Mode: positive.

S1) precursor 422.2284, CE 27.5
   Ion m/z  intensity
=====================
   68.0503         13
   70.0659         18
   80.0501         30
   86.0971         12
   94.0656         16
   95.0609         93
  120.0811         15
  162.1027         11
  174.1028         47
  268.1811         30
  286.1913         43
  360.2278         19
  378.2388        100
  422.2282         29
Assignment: Ion formula probably C21H32N3O6+. This spectrum alone may not be enough to confirm it. Estimated probability 0.58.
Fragment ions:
  68.0503: C4H6N+
  70.0659: C4H8N+
  80.0501: C5H6N+
  86.0971: C5H12N+
  94.0656: C6H8N+
  95.0609: C5H7N2+
  120.0811: C8H10N+
  162.1027: C9H12N3+
  174.1028: C10H12N3+
  268.1811: C17H22N3+
  286.1913: C17H24N3O+
  378.2388: C20H32N3O4+ (loss of CO2)
  422.2282: C21H32N3O6+ (precursor)

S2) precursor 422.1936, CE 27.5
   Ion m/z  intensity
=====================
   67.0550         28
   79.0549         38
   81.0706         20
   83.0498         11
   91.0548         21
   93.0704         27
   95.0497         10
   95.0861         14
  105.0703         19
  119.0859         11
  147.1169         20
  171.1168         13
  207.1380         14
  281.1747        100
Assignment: Losses from the precursor: C2H8NO4P to 281.1747. Candidate ion formulas, none certain: C18H33NO8P+ (83% of fragment height); C23H29NNaO5+ (83% of fragment height). The first would be C18H32NO8P as [M+H]+. Under C18H33NO8P+: peaks explained: 281.1747 C16H25O4+, 207.1380 C13H19O2+, 171.1168 C13H15+, 147.1169 C11H15+, 119.0859 C9H11+, 105.0703 C8H9+, 95.0861 C7H11+, 95.0497 C6H7O+, 93.0704 C7H9+, 91.0548 C7H7+, 83.0498 C5H7O+, 81.0706 C6H9+, 79.0549 C6H7+, 67.0550 C5H7+. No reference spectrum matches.

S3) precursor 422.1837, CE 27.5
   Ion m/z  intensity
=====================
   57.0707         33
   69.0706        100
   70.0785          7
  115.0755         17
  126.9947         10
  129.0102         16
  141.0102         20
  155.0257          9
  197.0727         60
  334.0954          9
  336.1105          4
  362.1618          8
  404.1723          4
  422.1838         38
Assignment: Likely formula C21H28ClN3O4 ([M+H]+, ion C21H29ClN3O4+). Estimated probability 0.76.
Fragment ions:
  57.0707: C4H9+
  69.0706: C5H9+
  115.0755: C6H11O2+
  126.9947: C6H4ClO+
  129.0102: C6H6ClO+
  141.0102: C7H6ClO+
  155.0257: C8H8ClO+
  197.0727: C11H14ClO+
  334.0954: C16H17ClN3O3+ (loss of C5H12O)
  422.1838: C21H29ClN3O4+ (precursor)

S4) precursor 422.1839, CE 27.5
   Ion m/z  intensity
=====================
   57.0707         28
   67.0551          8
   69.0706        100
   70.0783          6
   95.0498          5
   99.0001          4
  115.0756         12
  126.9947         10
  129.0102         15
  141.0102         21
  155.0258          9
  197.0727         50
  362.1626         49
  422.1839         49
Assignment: Likely formula C21H28ClN3O4 ([M+H]+, ion C21H29ClN3O4+). Estimated probability 0.76.
Fragment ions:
  57.0707: C4H9+
  67.0551: C5H7+
  69.0706: C5H9+
  95.0498: C6H7O+
  99.0001: C5H4Cl+
  115.0756: C6H11O2+
  126.9947: C6H4ClO+
  129.0102: C6H6ClO+
  141.0102: C7H6ClO+
  155.0258: C8H8ClO+
  197.0727: C11H14ClO+
  422.1839: C21H29ClN3O4+ (precursor)

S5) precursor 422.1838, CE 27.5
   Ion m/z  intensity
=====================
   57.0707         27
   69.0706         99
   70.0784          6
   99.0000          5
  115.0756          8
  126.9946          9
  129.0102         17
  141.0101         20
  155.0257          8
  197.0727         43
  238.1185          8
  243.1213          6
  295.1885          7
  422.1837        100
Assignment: Likely formula C21H28ClN3O4 ([M+H]+, ion C21H29ClN3O4+). Estimated probability 0.75.
Fragment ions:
  57.0707: C4H9+
  69.0706: C5H9+
  99.0000: C5H4Cl+
  115.0756: C6H11O2+
  126.9946: C6H4ClO+
  129.0102: C6H6ClO+
  141.0101: C7H6ClO+
  155.0257: C8H8ClO+
  197.0727: C11H14ClO+
  238.1185: C11H16N3O3+
  422.1837: C21H29ClN3O4+ (precursor)

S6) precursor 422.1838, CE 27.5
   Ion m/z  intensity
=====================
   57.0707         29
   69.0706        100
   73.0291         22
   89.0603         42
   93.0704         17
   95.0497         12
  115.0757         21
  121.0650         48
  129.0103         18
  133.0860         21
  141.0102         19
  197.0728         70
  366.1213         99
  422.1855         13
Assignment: Losses from the precursor: C4H8 to 366.1213. Small ions: 133.0860 C6H13O3+, 121.0650 C8H9O+, 115.0757 C6H11O2+, 95.0497 C6H7O+, 93.0704 C7H9+, 89.0603 C4H9O2+, 73.0291 C3H5O2+. Commonly read as 133.0860 (polyethylene glycol unit), 89.0603 (polyethylene glycol unit), though other structures fit. No formula scored well. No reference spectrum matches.

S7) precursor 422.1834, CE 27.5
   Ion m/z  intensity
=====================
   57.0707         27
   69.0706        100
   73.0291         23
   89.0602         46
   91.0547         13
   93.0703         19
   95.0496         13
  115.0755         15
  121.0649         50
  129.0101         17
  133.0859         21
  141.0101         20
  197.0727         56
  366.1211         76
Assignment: Losses from the precursor: C4H8 to 366.1211. Small ions: 133.0859 C6H13O3+, 121.0649 C8H9O+, 115.0755 C6H11O2+, 95.0496 C6H7O+, 93.0703 C7H9+, 91.0547 C7H7+, 89.0602 C4H9O2+, 73.0291 C3H5O2+. Commonly read as 133.0859 (polyethylene glycol unit), 89.0602 (polyethylene glycol unit), though other structures fit. No formula scored well. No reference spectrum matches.

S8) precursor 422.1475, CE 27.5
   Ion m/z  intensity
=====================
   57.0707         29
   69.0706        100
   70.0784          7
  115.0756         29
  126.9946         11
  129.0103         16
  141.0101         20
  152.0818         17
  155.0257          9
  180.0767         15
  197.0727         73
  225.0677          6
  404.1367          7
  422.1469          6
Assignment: Likely formula C20H24ClN3O5 ([M+H]+, ion C20H25ClN3O5+). Estimated probability 0.88.
Fragment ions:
  57.0707: C4H9+
  69.0706: C5H9+
  115.0756: C6H11O2+
  126.9946: C6H4ClO+
  129.0103: C6H6ClO+
  141.0101: C7H6ClO+
  152.0818: C7H10N3O+
  155.0257: C8H8ClO+
  180.0767: C8H10N3O2+
  197.0727: C11H14ClO+
  225.0677: C12H14ClO2+
  422.1469: C20H25ClN3O5+ (precursor)

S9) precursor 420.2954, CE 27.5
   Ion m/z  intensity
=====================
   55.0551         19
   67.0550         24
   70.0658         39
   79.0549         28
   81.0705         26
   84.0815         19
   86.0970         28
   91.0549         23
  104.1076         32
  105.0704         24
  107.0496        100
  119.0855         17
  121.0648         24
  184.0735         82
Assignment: Small ions: 121.0648 C8H9O+, 119.0855 C9H11+, 107.0496 C7H7O+, 105.0704 C8H9+, 104.1076 C5H14NO+, 91.0549 C7H7+, 86.0970 C5H12N+, 81.0705 C6H9+, 79.0549 C6H7+, 70.0658 C4H8N+. Commonly read as 104.1076 (choline), 91.0549 (benzyl or tropylium), 70.0658 (proline immonium), though other structures fit. No formula scored well. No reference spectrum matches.

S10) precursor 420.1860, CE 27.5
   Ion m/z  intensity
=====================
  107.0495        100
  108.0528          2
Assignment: Ion formula probably C18H30NO10+. Estimated probability 0.82.
Fragment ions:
  107.0495: C7H7O+

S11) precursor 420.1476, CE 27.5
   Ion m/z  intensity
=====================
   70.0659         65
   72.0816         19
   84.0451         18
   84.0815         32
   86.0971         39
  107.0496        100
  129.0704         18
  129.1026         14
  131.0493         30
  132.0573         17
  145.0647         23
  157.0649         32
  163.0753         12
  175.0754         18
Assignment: Small ions: 157.0649 C11H9O+, 145.0647 C10H9O+, 129.1026 C6H13N2O+, 129.0704 C10H9+, 107.0496 C7H7O+, 86.0971 C5H12N+, 84.0815 C5H10N+, 84.0451 C4H6NO+. Commonly read as 86.0971 (leucine or isoleucine immonium), 84.0815 (lysine or pipecolate immonium), 84.0451 (glutamate or glutamine fragment), though other structures fit. No formula scored well. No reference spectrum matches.

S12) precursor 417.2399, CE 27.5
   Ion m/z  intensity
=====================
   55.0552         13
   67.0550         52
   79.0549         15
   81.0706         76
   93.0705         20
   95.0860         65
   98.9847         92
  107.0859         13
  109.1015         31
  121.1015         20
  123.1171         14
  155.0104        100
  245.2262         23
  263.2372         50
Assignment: Ion formula probably C21H38O6P+. Estimated probability 0.64.
Fragment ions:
  55.0552: C4H7+
  67.0550: C5H7+
  79.0549: C6H7+
  81.0706: C6H9+
  93.0705: C7H9+
  95.0860: C7H11+
  98.9847: H4O4P+
  107.0859: C8H11+
  109.1015: C8H13+
  121.1015: C9H13+
  123.1171: C9H15+
  155.0104: C3H8O5P+
  245.2262: C18H29+
  263.2372: C18H31O+
Possible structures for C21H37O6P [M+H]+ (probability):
  CPA(18:2(9Z,12Z)/0:0), CCCCCC=CCC=CCCCCCCCC(=O)OCC1COP(=O)(O)O1 (0.43)
  none of these (0.57)

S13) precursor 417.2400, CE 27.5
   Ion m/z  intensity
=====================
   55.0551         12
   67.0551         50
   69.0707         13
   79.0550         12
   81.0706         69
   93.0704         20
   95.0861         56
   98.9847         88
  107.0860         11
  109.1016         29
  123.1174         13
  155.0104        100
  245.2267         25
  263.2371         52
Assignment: Ion formula probably C21H38O6P+. Estimated probability 0.64.
Fragment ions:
  55.0551: C4H7+
  67.0551: C5H7+
  69.0707: C5H9+
  79.0550: C6H7+
  81.0706: C6H9+
  93.0704: C7H9+
  95.0861: C7H11+
  98.9847: H4O4P+
  107.0860: C8H11+
  109.1016: C8H13+
  123.1174: C9H15+
  155.0104: C3H8O5P+
  245.2267: C18H29+
  263.2371: C18H31O+
Possible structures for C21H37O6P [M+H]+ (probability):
  CPA(18:2(9Z,12Z)/0:0), CCCCCC=CCC=CCCCCCCCC(=O)OCC1COP(=O)(O)O1 (0.43)
  none of these (0.57)

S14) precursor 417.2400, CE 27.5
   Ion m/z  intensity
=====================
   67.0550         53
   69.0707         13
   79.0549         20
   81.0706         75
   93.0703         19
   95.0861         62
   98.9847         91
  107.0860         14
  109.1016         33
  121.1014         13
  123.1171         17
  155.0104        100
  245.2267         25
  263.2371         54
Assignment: Ion formula probably C21H38O6P+. Estimated probability 0.64.
Fragment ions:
  67.0550: C5H7+
  69.0707: C5H9+
  79.0549: C6H7+
  81.0706: C6H9+
  93.0703: C7H9+
  95.0861: C7H11+
  98.9847: H4O4P+
  107.0860: C8H11+
  109.1016: C8H13+
  121.1014: C9H13+
  123.1171: C9H15+
  155.0104: C3H8O5P+
  245.2267: C18H29+
  263.2371: C18H31O+
Possible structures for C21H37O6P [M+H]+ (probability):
  CPA(18:2(9Z,12Z)/0:0), CCCCCC=CCC=CCCCCCCCC(=O)OCC1COP(=O)(O)O1 (0.43)
  none of these (0.57)

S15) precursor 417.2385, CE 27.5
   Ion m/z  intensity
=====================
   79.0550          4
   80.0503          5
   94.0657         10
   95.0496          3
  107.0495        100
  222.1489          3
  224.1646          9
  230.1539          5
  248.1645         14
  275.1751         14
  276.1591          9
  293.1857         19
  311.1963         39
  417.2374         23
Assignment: Likely formula C23H32N2O5 ([M+H]+, ion C23H33N2O5+). Estimated probability 0.79.
Fragment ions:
  79.0550: C6H7+
  80.0503: C5H6N+
  94.0657: C6H8N+
  107.0495: C7H7O+
  224.1646: C13H22NO2+
  230.1539: C15H20NO+
  248.1645: C15H22NO2+
  417.2374: C23H33N2O5+ (precursor)

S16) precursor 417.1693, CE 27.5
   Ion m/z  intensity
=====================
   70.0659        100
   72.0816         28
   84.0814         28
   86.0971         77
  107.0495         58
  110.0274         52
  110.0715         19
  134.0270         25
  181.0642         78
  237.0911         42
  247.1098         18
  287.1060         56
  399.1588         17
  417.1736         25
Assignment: Losses from the precursor: H2O to 399.1588. Small ions: 110.0715 C5H8N3+, 107.0495 C7H7O+, 86.0971 C5H12N+, 84.0814 C5H10N+. Commonly read as 110.0715 (histidine immonium), 84.0814 (lysine or pipecolate immonium), though other structures fit. No formula scored well. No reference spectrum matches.

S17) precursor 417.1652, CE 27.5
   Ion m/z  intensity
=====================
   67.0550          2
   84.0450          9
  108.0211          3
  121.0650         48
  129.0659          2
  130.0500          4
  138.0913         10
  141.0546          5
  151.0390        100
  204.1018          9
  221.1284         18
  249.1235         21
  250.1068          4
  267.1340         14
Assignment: Small ions: 151.0390 C8H7O3+, 138.0913 C8H12NO+, 121.0650 C8H9O+, 84.0450 C4H6NO+. No formula scored well. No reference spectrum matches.

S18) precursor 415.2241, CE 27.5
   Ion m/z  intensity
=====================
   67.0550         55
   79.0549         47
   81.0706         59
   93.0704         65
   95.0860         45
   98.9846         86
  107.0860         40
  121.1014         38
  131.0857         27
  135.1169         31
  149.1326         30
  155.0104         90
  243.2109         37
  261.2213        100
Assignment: Candidate ion formulas, none certain: C21H36O6P+ (94% of fragment height); C26H32NaO3+ (94% of fragment height). The first would be C21H35O6P as [M+H]+. Under C21H36O6P+: peaks explained: 261.2213 C18H29O+, 243.2109 C18H27+, 155.0104 C3H8O5P+, 149.1326 C11H17+, 135.1169 C10H15+, 131.0857 C10H11+, 121.1014 C9H13+, 107.0860 C8H11+, 98.9846 H4O4P+, 95.0860 C7H11+, 93.0704 C7H9+, 81.0706 C6H9+, 79.0549 C6H7+, 67.0550 C5H7+. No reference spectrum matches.

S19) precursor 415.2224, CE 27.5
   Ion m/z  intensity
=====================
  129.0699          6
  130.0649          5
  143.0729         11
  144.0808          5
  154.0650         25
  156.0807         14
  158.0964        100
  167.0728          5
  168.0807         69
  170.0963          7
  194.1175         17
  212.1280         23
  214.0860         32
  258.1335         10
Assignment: Ion formula probably C23H31N2O5+. Estimated probability 0.59.
Fragment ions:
  129.0699: C10H9+
  130.0649: C9H8N+
  143.0729: C10H9N+•
  144.0808: C10H10N+
  154.0650: C11H8N+
  156.0807: C11H10N+
  158.0964: C11H12N+
  168.0807: C12H10N+
  170.0963: C12H12N+
  194.1175: C11H16NO2+
  212.1280: C11H18NO3+
  214.0860: C13H12NO2+
  258.1335: C12H20NO5+

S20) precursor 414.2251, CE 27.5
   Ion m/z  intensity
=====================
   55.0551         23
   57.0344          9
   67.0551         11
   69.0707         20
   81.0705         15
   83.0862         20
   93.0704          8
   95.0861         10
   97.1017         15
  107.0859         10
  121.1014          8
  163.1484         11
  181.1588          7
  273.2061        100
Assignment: Losses from the precursor: C2H8NO4P to 273.2061. Small ions: 163.1484 C12H19+, 121.1014 C9H13+, 107.0859 C8H11+, 97.1017 C7H13+, 95.0861 C7H11+, 93.0704 C7H9+, 83.0862 C6H11+, 81.0705 C6H9+. Candidate ion formulas, none certain: C17H37NO8P+ (71% of fragment height). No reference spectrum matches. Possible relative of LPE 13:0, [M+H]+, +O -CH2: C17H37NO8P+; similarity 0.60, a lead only.

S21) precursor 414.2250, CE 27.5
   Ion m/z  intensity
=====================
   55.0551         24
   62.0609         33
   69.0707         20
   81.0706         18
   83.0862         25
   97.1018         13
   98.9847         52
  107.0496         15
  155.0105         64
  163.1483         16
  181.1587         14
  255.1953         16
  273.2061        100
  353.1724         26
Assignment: Losses from the precursor: C2H8NO4P to 273.2061. Candidate ion formulas, none certain: C17H37NO8P+ (69% of fragment height); C22H33NNaO5+ (73% of fragment height). The first would be C17H36NO8P as [M+H]+. Under C17H37NO8P+: fragments: 353.1724 C15H30O7P+, 273.2061 C15H29O4+, 255.1953 C15H27O3+, 181.1587 C12H21O+, 163.1483 C12H19+, 155.0105 C3H8O5P+, 107.0496 C7H7O+, 98.9847 H4O4P+, 97.1018 C7H13+, 83.0862 C6H11+, 81.0706 C6H9+, 69.0707 C5H9+, 62.0609 C2H8NO+, 55.0551 C4H7+. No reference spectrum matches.

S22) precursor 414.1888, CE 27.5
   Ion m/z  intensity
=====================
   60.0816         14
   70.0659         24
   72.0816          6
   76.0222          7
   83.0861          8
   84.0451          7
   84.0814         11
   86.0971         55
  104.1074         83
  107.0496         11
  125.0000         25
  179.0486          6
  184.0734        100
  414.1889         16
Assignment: Tentatively the lipid LPC 8:1;O2 (C16H32NO9P, [M+H]+). Estimated probability 0.88.
Fragment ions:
  60.0816: C3H10N+
  70.0659: C4H8N+
  72.0816: C4H10N+
  83.0861: C6H11+
  84.0451: C4H6NO+
  84.0814: C5H10N+
  86.0971: C5H12N+
  104.1074: C5H14NO+
  107.0496: C7H7O+
  125.0000: C2H6O4P+
  184.0734: C5H15NO4P+
  414.1889: C16H33NO9P+ (precursor)

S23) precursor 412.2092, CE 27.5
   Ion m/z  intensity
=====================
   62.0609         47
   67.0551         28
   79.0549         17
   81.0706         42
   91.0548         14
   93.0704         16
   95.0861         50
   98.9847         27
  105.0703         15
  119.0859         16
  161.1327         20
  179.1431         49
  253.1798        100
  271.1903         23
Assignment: Losses from the precursor: C2H8NO4P to 271.1903. Candidate ion formulas, none certain: C17H35NO8P+ (73% of fragment height); C22H31NNaO5+ (73% of fragment height). The first would be C17H34NO8P as [M+H]+. Under C17H35NO8P+: fragments: 271.1903 C15H27O4+, 253.1798 C15H25O3+, 179.1431 C12H19O+, 161.1327 C12H17+, 119.0859 C9H11+, 105.0703 C8H9+, 98.9847 H4O4P+, 95.0861 C7H11+, 93.0704 C7H9+, 91.0548 C7H7+, 81.0706 C6H9+, 79.0549 C6H7+, 67.0551 C5H7+, 62.0609 C2H8NO+. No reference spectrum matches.

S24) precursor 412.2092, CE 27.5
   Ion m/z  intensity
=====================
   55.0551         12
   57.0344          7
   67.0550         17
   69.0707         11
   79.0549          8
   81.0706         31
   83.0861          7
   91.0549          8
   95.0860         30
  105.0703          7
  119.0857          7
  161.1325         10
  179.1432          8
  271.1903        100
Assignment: Losses from the precursor: C2H8NO4P to 271.1903. Small ions: 161.1325 C12H17+, 119.0857 C9H11+, 105.0703 C8H9+, 95.0860 C7H11+, 91.0549 C7H7+, 83.0861 C6H11+, 81.0706 C6H9+, 79.0549 C6H7+. No formula scored well. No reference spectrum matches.

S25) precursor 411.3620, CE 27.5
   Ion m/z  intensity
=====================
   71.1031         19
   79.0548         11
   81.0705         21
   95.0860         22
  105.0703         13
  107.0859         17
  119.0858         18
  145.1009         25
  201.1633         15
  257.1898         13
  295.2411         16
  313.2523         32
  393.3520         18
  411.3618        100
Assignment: The ion is C29H47O+. Likely class: Steroids and steroid derivatives. Estimated probability 1.00.
Fragment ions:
  79.0548: C6H7+
  81.0705: C6H9+
  95.0860: C7H11+
  105.0703: C8H9+
  107.0859: C8H11+
  119.0858: C9H11+
  145.1009: C11H13+
  257.1898: C18H25O+
  393.3520: C29H45+ (loss of H2O)
  411.3618: C29H47O+ (precursor)

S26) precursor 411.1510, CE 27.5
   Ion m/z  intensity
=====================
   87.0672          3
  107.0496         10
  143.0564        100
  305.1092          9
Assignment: Candidate ion formulas, none certain: C17H23N4O8+ (94% of fragment height). The first would be C17H22N4O8 as [M+H]+. Under C17H23N4O8+: assigned ions: 305.1092 C10H17N4O7+, 143.0564 C4H7N4O2+, 107.0496 C7H7O+. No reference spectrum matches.

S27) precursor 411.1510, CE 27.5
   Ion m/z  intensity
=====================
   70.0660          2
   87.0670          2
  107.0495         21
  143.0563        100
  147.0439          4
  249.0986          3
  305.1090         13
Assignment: Small ions: 107.0495 C7H7O+. Candidate ion formulas, none certain: C17H23N4O8+ (68% of fragment height). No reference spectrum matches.

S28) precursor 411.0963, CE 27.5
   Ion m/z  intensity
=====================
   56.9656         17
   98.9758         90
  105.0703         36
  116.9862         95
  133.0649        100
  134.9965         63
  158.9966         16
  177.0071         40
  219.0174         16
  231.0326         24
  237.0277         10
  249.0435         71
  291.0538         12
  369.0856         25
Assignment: Losses from the precursor: C6H10O5 to 249.0435, C6H12O6 to 231.0326. Small ions: 105.0703 C8H9+. No formula scored well. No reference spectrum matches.

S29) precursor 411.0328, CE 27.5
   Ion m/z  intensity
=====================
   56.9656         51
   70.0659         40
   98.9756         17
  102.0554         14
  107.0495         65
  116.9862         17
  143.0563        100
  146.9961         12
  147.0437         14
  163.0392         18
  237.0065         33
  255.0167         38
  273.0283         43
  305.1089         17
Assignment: Small ions: 107.0495 C7H7O+, 102.0554 C4H8NO2+. No formula scored well. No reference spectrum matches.

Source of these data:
Study organism: Cucurbita moschata
Mass spectrometer: Q Exactive
Study: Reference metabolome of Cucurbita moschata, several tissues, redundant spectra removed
